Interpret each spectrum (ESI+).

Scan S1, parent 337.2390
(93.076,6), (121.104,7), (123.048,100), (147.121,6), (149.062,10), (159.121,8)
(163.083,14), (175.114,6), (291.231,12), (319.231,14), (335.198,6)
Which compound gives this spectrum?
Ion formula probably C20H33O4+. Much of the strong signal is not assigned to this ion. Retention 6.4 min.

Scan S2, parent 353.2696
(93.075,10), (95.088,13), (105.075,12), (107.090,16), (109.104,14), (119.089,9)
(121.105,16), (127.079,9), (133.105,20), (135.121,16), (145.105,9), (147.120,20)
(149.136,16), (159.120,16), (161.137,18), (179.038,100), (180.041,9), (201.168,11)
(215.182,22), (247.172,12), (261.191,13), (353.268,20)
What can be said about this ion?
Ion formula probably C21H37O4+. This scan alone may not settle the call. Much of the strong signal is not assigned to this ion. Retention 6.4 min.

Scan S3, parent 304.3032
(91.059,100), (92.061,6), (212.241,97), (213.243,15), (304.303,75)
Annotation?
Composition C21H38N+; not identified further. This scan alone may not settle the call. Retention 6.5 min.

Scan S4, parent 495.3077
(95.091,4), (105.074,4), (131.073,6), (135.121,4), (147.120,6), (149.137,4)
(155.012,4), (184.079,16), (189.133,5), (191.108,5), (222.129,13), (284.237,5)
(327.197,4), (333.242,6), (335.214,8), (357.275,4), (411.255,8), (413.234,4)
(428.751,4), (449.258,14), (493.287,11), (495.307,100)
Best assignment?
Ion formula probably C29H40N3O4+. The selected precursor is its M+1 isotope peak. (p = 0.80). Retention 6.5 min.

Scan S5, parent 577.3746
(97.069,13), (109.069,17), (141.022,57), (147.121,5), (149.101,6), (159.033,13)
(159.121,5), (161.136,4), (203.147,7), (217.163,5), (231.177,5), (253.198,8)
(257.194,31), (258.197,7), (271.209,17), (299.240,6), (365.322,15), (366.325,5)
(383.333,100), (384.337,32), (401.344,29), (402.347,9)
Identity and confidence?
C33H53O8+; most likely C33H52O8 as [M+H]+. No structure assigned. Class: Steroids and steroid derivatives. (p = 0.87). Retention 6.5 min.
Peak formulas, by exact mass: 401.344: C27H45O2+; 383.333: C27H43O+; 365.322: C27H41+; 299.240: C21H31O+; 271.209: C19H27O+; 257.194: C18H25O+; 253.198: C19H25+; 231.177: C16H23O+; 217.163: C15H21O+

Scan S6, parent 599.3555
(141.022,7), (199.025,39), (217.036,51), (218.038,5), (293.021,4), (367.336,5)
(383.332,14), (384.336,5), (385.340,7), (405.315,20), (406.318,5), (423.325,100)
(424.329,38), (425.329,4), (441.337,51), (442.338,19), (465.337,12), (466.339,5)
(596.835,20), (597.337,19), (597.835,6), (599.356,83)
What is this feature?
C33H52NaO8+; most likely C33H52O8 as [M+Na]+. No structure assigned. Class: Steroids and steroid derivatives. This ion alone may not settle the call. (p = 0.81). Retention 6.5 min.
Peak formulas, by exact mass: 599.356: precursor; 423.325: C27H44NaO2+; 199.025: C8H7O6+

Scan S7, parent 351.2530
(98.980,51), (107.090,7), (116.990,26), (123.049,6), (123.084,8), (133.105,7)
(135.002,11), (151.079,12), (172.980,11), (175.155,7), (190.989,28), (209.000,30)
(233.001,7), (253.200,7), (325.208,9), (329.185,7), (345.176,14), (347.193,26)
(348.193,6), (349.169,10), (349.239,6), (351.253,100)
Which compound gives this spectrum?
Ion formula probably C19H36NaO4+. This ion alone may not settle the call. Much of the strong signal is not assigned to this ion. Retention 6.6 min.

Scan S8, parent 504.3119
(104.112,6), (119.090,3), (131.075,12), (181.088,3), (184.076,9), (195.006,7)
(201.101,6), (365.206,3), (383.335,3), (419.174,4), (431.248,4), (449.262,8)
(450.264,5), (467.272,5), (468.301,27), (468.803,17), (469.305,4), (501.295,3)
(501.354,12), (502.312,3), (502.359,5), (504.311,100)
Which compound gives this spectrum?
Ion formula probably C25H47NO7P+. Possibly formed in the source. Retention 6.6 min.

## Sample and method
Species: Mus musculus
Mass spectrometer: impact
Infection phase: post
Treatment: Trypanosoma cruzi infection (CL+Luc)
Extract: 50% methanol
Time: day 28 post-infection
Material: feces
Method: LC-MS C18 positive ESI, maXis Impact
Latitude and longitude as deposited: 32.84 N, 117.26 W
Health: Chagas disease (infected)
Accession: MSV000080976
